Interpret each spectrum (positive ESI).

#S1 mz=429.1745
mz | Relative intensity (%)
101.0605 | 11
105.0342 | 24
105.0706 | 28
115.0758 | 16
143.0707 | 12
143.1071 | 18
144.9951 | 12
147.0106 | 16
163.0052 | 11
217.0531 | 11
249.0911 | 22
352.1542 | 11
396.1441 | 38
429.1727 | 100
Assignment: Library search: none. No confident formula. Mass differences fit C12H20O10 to 105.0706. Small ions: 105.0706 C8H9+, 101.0605 C5H9O2+. Eluted at 377 s.

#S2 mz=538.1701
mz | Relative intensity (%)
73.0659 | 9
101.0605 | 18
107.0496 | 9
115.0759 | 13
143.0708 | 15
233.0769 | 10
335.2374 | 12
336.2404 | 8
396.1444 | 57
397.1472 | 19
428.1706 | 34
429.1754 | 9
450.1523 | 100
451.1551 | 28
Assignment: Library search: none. No confident formula. Small ions: 101.0605 C5H9O2+, 73.0659 C4H9O+. Eluted at 377 s.

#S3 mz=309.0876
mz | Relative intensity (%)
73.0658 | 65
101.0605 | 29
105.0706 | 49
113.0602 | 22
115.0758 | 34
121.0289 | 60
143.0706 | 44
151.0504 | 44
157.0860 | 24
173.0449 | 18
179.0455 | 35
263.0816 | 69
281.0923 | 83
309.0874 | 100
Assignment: Best ion formula, uncertain: C17H13N2O4+. This spectrum alone may not be enough to confirm it. Eluted at 378 s.

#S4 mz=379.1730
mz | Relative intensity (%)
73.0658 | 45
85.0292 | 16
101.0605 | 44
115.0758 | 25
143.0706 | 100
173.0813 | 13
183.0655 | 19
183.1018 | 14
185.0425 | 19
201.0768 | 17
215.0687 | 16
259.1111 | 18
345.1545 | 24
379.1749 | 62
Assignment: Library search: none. Candidate ion formulas, none certain: C18H28NaO7+ (score 0.17, explains 91%). Small ions: 101.0605 C5H9O2+, 85.0292 C4H5O2+, 73.0658 C4H9O+. Eluted at 378 s.

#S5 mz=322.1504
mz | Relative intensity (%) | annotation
71.0502 | 6 | C4H7O+
73.0658 | 34 | C4H9O+
89.0606 | 6 | C4H9O2+
101.0605 | 17 | C5H9O2+
105.0706 | 17 | C8H9+
115.0758 | 63 | C6H11O2+
117.0551 | 7 | C5H9O3+
121.0652 | 14 | C8H9O+
129.0551 | 6 | C6H9O3+
143.0706 | 100 | 
144.0742 | 9 | 
145.0862 | 37 | C7H13O3+
171.1018 | 10 | C9H15O3+
179.0705 | 16 | C10H11O3+
Assignment: Best ion formula, uncertain: C13H24NO8+. Estimated probability 0.75. Eluted at 379 s.

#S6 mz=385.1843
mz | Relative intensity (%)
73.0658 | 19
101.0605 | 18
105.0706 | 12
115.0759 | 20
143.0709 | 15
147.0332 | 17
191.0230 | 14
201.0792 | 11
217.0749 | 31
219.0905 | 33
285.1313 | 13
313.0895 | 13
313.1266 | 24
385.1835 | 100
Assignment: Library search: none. No confident formula. Small ions: 105.0706 C8H9+, 101.0605 C5H9O2+, 73.0658 C4H9O+. Eluted at 379 s.

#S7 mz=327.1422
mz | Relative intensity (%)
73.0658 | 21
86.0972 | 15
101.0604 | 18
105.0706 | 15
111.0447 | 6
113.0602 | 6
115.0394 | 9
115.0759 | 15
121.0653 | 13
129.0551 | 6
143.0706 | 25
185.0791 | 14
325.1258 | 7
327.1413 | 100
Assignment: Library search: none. No confident formula. Small ions: 115.0394 C5H7O3+, 105.0706 C8H9+, 101.0604 C5H9O2+, 86.0972 C5H12N+, 73.0658 C4H9O+. Often a marker: 86.0972 (leucine or isoleucine immonium); isomers are possible. Eluted at 379 s.

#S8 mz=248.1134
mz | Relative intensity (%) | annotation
55.0553 | 16 | C4H7+
73.0658 | 51 | C4H9O+
81.0707 | 13 | C6H9+
86.0972 | 53 | C5H12N+
97.0655 | 12 | C6H9O+
101.0240 | 22 | C4H5O3+
101.0603 | 12 | C5H9O2+
105.0341 | 25 | C7H5O+
115.0758 | 14 | C6H11O2+
119.0529 | 21 | 
131.0860 | 14 | 
132.1023 | 16 | C6H14NO2+
143.0706 | 100 | 
202.0889 | 16 | 
Assignment: Best ion formula, uncertain: C10H18NO6+. Estimated probability 0.53. Eluted at 380 s.

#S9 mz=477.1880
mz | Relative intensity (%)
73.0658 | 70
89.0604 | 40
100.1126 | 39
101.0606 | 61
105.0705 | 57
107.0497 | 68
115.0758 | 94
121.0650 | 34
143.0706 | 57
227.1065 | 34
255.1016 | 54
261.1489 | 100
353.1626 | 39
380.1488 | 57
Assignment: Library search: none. No confident formula. Small ions: 105.0705 C8H9+, 101.0606 C5H9O2+, 100.1126 C6H14N+, 89.0604 C4H9O2+, 73.0658 C4H9O+. Often a marker: 89.0604 (polyethylene glycol unit); isomers are possible. Eluted at 380 s.

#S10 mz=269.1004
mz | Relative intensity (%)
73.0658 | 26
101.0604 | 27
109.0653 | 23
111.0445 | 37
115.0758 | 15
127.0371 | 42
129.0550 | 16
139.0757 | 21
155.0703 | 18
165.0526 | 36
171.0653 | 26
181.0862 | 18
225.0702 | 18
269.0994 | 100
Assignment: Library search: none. No confident formula. Small ions: 101.0604 C5H9O2+, 73.0658 C4H9O+. Eluted at 380 s.

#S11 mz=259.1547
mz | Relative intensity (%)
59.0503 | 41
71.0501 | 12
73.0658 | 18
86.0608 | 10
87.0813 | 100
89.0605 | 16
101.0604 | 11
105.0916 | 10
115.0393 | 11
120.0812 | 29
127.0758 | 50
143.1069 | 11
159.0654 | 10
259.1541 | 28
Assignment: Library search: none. Candidate ion formulas, none certain: C13H23O5+ (score 0.48, explains 86%). Small ions: 120.0812 C8H10N+, 115.0393 C5H7O3+, 105.0916 C5H13O2+, 101.0604 C5H9O2+, 89.0605 C4H9O2+, 87.0813 C5H11O+, 86.0608 C4H8NO+, 73.0658 C4H9O+, 71.0501 C4H7O+, 59.0503 C3H7O+. Often a marker: 120.0812 (phenylalanine immonium), 89.0605 (polyethylene glycol unit); isomers are possible. Eluted at 380 s.

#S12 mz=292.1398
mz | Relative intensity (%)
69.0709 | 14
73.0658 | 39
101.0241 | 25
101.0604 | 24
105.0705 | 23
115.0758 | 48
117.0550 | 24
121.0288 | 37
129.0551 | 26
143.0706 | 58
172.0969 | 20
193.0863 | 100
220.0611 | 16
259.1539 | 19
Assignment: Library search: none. Candidate ion formulas, none certain: C12H22NO7+ (score 0.44, explains 88%). Small ions: 117.0550 C5H9O3+, 101.0604 C5H9O2+, 101.0241 C4H5O3+, 73.0658 C4H9O+, 69.0709 C5H9+. Eluted at 381 s.

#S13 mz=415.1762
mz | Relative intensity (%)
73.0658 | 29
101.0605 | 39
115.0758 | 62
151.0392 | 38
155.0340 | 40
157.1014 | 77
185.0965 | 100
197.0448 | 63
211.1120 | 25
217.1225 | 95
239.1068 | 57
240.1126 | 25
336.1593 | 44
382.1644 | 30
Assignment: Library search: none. Candidate ion formulas, none certain: C23H27O7+ (score 0.63, explains 88%). Assuming C23H27O7+: main product ions: 239.1068 C16H15O2+, 217.1225 C14H17O2+, 211.1120 C15H15O+, 197.0448 C9H9O5+, 185.0965 C13H13O+, 157.1014 C12H13+, 155.0340 C7H7O4+, 151.0392 C8H7O3+, 115.0758 C6H11O2+, 101.0605 C5H9O2+, 73.0658 C4H9O+. Eluted at 381 s.

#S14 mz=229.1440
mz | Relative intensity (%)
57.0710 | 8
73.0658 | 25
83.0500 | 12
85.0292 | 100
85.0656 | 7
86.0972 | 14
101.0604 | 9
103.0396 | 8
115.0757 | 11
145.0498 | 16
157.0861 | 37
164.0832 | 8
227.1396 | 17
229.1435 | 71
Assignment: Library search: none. No confident formula. Small ions: 103.0396 C4H7O3+, 101.0604 C5H9O2+, 86.0972 C5H12N+, 85.0656 C5H9O+, 85.0292 C4H5O2+, 83.0500 C5H7O+, 73.0658 C4H9O+, 57.0710 C4H9+. Eluted at 381 s.

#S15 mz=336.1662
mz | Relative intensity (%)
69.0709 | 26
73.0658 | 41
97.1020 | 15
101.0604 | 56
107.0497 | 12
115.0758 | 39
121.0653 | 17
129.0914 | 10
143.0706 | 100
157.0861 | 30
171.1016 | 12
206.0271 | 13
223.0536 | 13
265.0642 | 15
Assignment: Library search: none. Candidate ion formulas, none certain: C14H26NO8+ (score 0.44, explains 87%). Small ions: 101.0604 C5H9O2+, 97.1020 C7H13+, 73.0658 C4H9O+, 69.0709 C5H9+. Eluted at 382 s.

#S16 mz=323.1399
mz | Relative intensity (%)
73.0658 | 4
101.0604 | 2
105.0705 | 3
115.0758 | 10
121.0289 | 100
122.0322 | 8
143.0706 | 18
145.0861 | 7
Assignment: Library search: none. Candidate ion formulas, none certain: C19H19N2O3+ (score 0.37, explains 86%). Eluted at 382 s.

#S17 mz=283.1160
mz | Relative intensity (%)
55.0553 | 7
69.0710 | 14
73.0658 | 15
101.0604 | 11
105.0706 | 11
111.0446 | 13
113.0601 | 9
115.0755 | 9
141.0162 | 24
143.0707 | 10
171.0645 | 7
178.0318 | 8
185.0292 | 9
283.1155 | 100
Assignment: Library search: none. No confident formula. Small ions: 105.0706 C8H9+, 101.0604 C5H9O2+, 73.0658 C4H9O+, 69.0710 C5H9+, 55.0553 C4H7+. Eluted at 382 s.

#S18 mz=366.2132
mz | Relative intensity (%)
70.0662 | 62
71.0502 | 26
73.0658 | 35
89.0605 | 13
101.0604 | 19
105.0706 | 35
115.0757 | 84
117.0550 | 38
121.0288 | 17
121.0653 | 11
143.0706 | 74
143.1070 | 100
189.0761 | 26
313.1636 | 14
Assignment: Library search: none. Candidate ion formulas, none certain: C16H32NO8+ (score 0.60, explains 93%). Assuming C16H32NO8+: main product ions: 189.0761 C8H13O5+, 143.1070 C8H15O2+, 121.0653 C8H9O+, 121.0288 C7H5O2+, 117.0550 C5H9O3+, 115.0757 C6H11O2+, 105.0706 C8H9+, 101.0604 C5H9O2+, 89.0605 C4H9O2+, 73.0658 C4H9O+, 71.0502 C4H7O+. Eluted at 382 s.

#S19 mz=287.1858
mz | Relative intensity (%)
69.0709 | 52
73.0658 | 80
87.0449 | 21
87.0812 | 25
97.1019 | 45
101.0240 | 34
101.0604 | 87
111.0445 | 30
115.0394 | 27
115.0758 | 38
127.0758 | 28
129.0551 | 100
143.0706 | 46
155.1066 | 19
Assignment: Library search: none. Candidate ion formulas, none certain: C15H27O5+ (score 0.81, explains 100%). Top candidate: [M+H]+ of C15H26O5. Assuming C15H27O5+: fragment formulas: 155.1066 C9H15O2+, 129.0551 C6H9O3+, 127.0758 C7H11O2+, 115.0758 C6H11O2+, 115.0394 C5H7O3+, 111.0445 C6H7O2+, 101.0604 C5H9O2+, 101.0240 C4H5O3+, 97.1019 C7H13+, 87.0812 C5H11O+, 87.0449 C4H7O2+, 73.0658 C4H9O+, 69.0709 C5H9+. Eluted at 382 s.

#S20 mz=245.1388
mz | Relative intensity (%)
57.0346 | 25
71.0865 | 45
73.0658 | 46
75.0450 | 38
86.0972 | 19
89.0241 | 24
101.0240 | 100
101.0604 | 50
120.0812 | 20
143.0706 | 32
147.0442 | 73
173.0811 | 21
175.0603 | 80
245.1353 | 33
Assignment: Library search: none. No confident formula. Small ions: 120.0812 C8H10N+, 101.0604 C5H9O2+, 101.0240 C4H5O3+, 89.0241 C3H5O3+, 86.0972 C5H12N+, 75.0450 C3H7O2+, 73.0658 C4H9O+, 71.0865 C5H11+, 57.0346 C3H5O+. Often a marker: 120.0812 (phenylalanine immonium), 86.0972 (leucine or isoleucine immonium); isomers are possible. Eluted at 383 s.

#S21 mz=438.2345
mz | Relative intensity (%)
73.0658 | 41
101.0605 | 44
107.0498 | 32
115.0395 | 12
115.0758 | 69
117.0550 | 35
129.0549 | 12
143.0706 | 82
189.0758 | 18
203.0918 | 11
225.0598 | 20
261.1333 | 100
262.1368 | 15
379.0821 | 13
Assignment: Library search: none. No confident formula. Small ions: 117.0550 C5H9O3+, 115.0395 C5H7O3+, 101.0605 C5H9O2+, 73.0658 C4H9O+. Eluted at 383 s.

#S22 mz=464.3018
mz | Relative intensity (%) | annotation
76.0403 | 12 | C2H6NO2+
143.0705 | 9 | 
209.1326 | 11 | C16H17+
227.1431 | 27 | C16H19O+
235.1481 | 10 | C18H19+
253.1588 | 18 | C18H21O+
317.2266 | 38 | C24H29+
318.2303 | 11 | 
335.2370 | 100 | C24H31O+
336.2404 | 29 | 
353.2475 | 32 | C24H33O2+
354.2502 | 10 | 
410.2689 | 23 | C26H36NO3+
428.2795 | 19 | C26H38NO4+
Assignment: Tentatively 7-oxo-glycodeoxycholate, CC(CCC(=O)NCC(=O)O)C1CCC2C3C(=O)CC4CC(O)CCC4(C)C3CC(O)C12C (C26H41NO6, [M+H]+). Estimated probability 0.55. Eluted at 383 s.
Candidates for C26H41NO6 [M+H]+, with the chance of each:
- 7-oxo-glycodeoxycholate, CC(CCC(=O)NCC(=O)O)C1CCC2C3C(=O)CC4CC(O)CCC4(C)C3CC(O)C12C 0.55
- none of these 0.45

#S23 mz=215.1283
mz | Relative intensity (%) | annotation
69.0709 | 11 | C5H9+
73.0658 | 43 | C4H9O+
87.0449 | 23 | C4H7O2+
101.0604 | 100 | C5H9O2+
109.0289 | 55 | C6H5O2+
115.0394 | 23 | C5H7O3+
115.0758 | 81 | C6H11O2+
117.0551 | 12 | C5H9O3+
129.0552 | 10 | C6H9O3+
131.0343 | 13 | C5H7O4+
143.0621 | 13 | 
143.0708 | 14 | 
145.0498 | 11 | C6H9O4+
154.0626 | 22 | C8H10O3+•
Assignment: Best ion formula, uncertain: C11H19O4+. This spectrum alone may not be enough to confirm it. Estimated probability 0.73. Eluted at 384 s.

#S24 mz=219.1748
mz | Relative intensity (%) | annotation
73.0658 | 62 | C4H9O+
91.0550 | 13 | C7H7+
101.0604 | 37 | 
109.0289 | 17 | 
109.1017 | 18 | C8H13+
115.0757 | 13 | 
121.0288 | 61 | 
121.0652 | 35 | C8H9O+
131.0859 | 8 | C10H11+
135.1172 | 8 | C10H15+
154.0624 | 8 | 
159.1169 | 31 | C12H15+
205.1590 | 31 | C14H21O+
219.1745 | 100 | C15H23O+ (precursor)
Assignment: Best ion formula, uncertain: C15H23O+. Estimated probability 0.78. Eluted at 384 s.

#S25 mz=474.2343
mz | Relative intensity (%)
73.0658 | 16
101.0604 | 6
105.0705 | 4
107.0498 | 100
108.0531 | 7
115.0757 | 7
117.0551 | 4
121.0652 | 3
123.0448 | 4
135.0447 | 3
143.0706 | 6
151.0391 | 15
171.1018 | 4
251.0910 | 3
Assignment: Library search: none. Candidate ion formulas, none certain: C22H36NO10+ (score 0.62, explains 95%). Top candidate: [M+NH4]+ of C22H32O10. Assuming C22H36NO10+: fragments: 151.0391 C8H7O3+, 115.0757 C6H11O2+, 107.0498 C7H7O+, 101.0604 C5H9O2+, 73.0658 C4H9O+. Eluted at 384 s.

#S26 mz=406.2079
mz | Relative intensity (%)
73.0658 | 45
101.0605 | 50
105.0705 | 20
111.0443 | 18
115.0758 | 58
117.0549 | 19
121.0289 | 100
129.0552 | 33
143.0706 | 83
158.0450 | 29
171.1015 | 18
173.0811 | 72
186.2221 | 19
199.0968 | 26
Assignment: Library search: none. No confident formula. Small ions: 117.0549 C5H9O3+, 105.0705 C8H9+, 101.0605 C5H9O2+, 73.0658 C4H9O+. Eluted at 384 s.

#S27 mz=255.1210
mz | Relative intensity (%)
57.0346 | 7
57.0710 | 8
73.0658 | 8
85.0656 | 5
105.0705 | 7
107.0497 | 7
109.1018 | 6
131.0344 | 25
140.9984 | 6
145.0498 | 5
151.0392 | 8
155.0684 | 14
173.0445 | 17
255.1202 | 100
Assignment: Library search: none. No confident formula. Small ions: 109.1018 C8H13+, 105.0705 C8H9+, 85.0656 C5H9O+, 73.0658 C4H9O+, 57.0710 C4H9+, 57.0346 C3H5O+. Eluted at 384 s.

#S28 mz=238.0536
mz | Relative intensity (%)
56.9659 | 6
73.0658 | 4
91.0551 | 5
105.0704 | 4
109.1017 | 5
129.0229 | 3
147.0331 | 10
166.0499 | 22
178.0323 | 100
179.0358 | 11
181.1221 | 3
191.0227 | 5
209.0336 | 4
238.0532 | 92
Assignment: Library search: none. Candidate ion formulas, none certain: C11H12NO3S+ (score 0.78, explains 60%). Top candidate: [M+H]+ of C11H11NO3S. Assuming C11H12NO3S+: main product ions: 178.0323 C9H8NOS+, 166.0499 C8H8NO3+, 105.0704 C8H9+, 91.0551 C7H7+. Mass differences fit C2H4O2 to 178.0323. Eluted at 384 s.

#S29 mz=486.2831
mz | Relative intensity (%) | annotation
73.0658 | 4 | C4H9O+
89.0428 | 12 | 
101.0604 | 5 | C5H9O2+
107.0490 | 5 | C7H7O+
115.0758 | 5 | C6H11O2+
135.0809 | 19 | C9H11O+
136.0843 | 4 | 
173.0961 | 4 | C12H13O+
227.0834 | 9 | 
228.0870 | 5 | C10H14NO5+
229.0805 | 38 | 
230.0837 | 6 | 
411.2504 | 5 | C24H36NaO4+
486.2826 | 100 | C26H41NNaO6+ (precursor)
Assignment: Best ion formula, uncertain: C26H41NNaO6+. Another ion of the same compound would help confirm this. Estimated probability 0.79. Eluted at 385 s.

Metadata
Organism: Fusarium fujikuroi
MS platform: Q Exactive
Run details: material: culture extract; medium: high-nitrogen ICI medium (60 mM NH4NO3); treatment: conditioned medium of R. solanacearum ΔrmyA mutant (no ralsolamycin)
Data set: Fusarium
MassIVE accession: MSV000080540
